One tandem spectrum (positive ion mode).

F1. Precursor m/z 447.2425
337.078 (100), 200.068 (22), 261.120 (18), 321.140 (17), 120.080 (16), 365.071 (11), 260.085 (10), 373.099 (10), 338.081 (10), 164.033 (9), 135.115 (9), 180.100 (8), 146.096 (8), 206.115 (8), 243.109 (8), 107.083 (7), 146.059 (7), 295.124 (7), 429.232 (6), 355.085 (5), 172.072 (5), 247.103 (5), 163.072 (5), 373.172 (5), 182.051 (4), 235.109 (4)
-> Tentative composition C26H31N4O3+. This scan alone may not settle the call. Some main peaks are unassigned, so the spectrum may be mixed. Observed at 285 s.

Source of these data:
Source given for the study: food metagenome
MS platform: maXis
Sample metadata: extract: ethanol-water (9:1); material: beverage; method: C18 reverse phase UHPLC, ESI positive, Bruker maXis impact HD; setting: liquid; food category: beverage_nonalcoholic
Dataset: GFOP - Food - Beverage - Data set 1
Keywords: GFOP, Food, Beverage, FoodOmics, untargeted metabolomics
